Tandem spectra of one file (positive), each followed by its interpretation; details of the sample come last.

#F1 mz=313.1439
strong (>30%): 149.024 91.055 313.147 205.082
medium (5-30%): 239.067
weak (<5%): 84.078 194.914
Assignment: Likely Benzyl butyl phthalate, CCCCOC(=O)c1ccccc1C(=O)OCc1ccccc1 or a close isomer (C19H20O4, [M+H]+). tR 52 s.
Peaks: 91.055 = C7H7+; 149.024 = C8H5O3+; 313.147 = C19H21O4+ precursor
Chance of each structure for C19H20O4 [M+H]+: Benzyl butyl phthalate, CCCCOC(=O)c1ccccc1C(=O)OCc1ccccc1 0.45; other 0.55

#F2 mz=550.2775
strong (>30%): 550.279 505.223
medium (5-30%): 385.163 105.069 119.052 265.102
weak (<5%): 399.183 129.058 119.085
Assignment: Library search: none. Ranked ion formulas (unconfirmed): C27H45NNaO7S+ (100% of fragment height). Losses from the precursor: C2H7N to 505.223. tR 57 s.

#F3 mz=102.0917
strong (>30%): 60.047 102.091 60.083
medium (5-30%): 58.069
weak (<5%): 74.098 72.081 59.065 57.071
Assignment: Ion formula probably C5H12NO+. tR 63 s.

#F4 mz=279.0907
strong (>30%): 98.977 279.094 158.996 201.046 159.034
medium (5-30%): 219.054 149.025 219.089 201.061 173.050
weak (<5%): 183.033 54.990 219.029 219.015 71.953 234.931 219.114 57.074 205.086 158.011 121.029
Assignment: Reads as metal adduct ion. tR 126 s.

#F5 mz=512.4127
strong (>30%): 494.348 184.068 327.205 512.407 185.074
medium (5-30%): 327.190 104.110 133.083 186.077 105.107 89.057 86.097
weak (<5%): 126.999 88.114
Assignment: Ion formula probably C26H58NO8+. A better scan would help confirm this. tR 127 s.

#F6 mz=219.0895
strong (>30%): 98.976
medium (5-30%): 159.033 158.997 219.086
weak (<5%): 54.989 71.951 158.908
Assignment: Reads as metal adduct ion. tR 131 s.

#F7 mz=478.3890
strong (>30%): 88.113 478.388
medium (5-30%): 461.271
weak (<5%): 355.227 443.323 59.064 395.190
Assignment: Ion formula probably C29H52NO4+. A better scan would help confirm this. tR 140 s.

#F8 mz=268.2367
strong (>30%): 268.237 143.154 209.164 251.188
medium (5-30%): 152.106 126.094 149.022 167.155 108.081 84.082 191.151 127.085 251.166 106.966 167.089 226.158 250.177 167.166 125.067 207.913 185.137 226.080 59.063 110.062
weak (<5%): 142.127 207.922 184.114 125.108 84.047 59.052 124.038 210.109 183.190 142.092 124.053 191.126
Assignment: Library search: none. No confident formula. Losses from the precursor: C3H9N to 209.164. Small ions: 143.154 C8H19N2+, 108.081 C7H10N+. tR 144 s.

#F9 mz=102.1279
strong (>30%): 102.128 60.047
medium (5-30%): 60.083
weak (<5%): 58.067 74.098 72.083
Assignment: Ion formula probably C6H16N+. tR 149 s.

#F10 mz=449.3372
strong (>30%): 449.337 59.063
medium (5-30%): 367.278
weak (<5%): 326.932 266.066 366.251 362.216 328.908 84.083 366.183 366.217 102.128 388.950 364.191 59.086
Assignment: Composition C26H45N2O4+; not identified further. This ion alone may not settle the call. tR 181 s.

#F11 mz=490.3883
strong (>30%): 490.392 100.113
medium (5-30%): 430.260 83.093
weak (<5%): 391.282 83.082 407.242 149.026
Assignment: C30H52NO4+; most likely C30H51NO4 as [M+H]+. No structure assigned. A better scan would help confirm this. tR 190 s.
Peaks: 100.113 = C6H14N+; 490.392 = C30H52NO4+ precursor

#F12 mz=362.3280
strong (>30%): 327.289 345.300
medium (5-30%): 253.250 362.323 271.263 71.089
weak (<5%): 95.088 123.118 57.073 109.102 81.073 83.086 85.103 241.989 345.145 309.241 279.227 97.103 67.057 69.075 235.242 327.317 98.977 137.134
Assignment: Likely the lipid MG 17:0 (C20H40O4, [M+NH4]+). tR 195 s.
Peaks: 123.118 = C9H15+; 271.263 = C17H35O2+; 327.289 = C20H39O3+; 345.300 = C20H41O4+; 362.323 = C20H44NO4+ precursor

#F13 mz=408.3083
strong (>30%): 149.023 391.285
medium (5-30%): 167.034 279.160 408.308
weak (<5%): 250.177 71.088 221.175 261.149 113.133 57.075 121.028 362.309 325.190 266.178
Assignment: C24H42NO4+; most likely C24H38O4 as [M+NH4]+. No structure assigned. tR 195 s.
Peaks: 149.023 = C8H5O3+; 167.034 = C8H7O4+; 279.160 = C16H23O4+; 391.285 = C24H39O4+; 408.308 = C24H42NO4+ precursor
Chance of each structure for C24H38O4 [M+NH4]+: Bis(2-ethylhexyl) terephthalate, CCCCC(CC)COC(=O)c1ccc(C(=O)OCC(CC)CCCC)cc1 0.30; bis(2-ethylhexyl) benzene-1,3-dicarboxylate, CCCCC(CC)COC(=O)c1cccc(C(=O)OCC(CC)CCCC)c1 0.09; dioctyl benzene-1,4-dicarboxylate, CCCCCCCCOC(=O)c1ccc(C(=O)OCCCCCCCC)cc1 0.06; bis(6-methylheptyl) benzene-1,3-dicarboxylate, CC(C)CCCCCOC(=O)c1cccc(C(=O)OCCCCCC(C)C)c1 0.04; dioctyl benzene-1,3-dicarboxylate, CCCCCCCCOC(=O)c1cccc(C(=O)OCCCCCCCC)c1 0.04; other 0.47

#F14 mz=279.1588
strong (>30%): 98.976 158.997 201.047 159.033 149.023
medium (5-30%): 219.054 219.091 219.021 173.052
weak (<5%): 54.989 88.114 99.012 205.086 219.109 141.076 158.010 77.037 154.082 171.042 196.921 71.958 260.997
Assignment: Probably not a sample metabolite as such: calcium adduct ion, CaC10H27N2O4+. tR 200 s.

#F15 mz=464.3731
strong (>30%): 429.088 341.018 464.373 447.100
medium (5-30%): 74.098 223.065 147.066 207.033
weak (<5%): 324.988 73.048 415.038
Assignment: Reads as siloxane background ion. tR 212 s.

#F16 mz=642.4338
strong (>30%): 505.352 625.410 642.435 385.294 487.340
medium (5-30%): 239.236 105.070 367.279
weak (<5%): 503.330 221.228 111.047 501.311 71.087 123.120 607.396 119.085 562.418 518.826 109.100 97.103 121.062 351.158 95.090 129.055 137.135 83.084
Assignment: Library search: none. Ranked ion formulas (unconfirmed): C33H60N3O9+ (85% of fragment height). Losses from the precursor: NH3 to 625.410. Small ions: 105.070 C8H9+. tR 276 s.

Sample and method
This injection: material: lipid standards; method: reversed-phase LC-MS, positive mode, QTOF; run type: standard
Project: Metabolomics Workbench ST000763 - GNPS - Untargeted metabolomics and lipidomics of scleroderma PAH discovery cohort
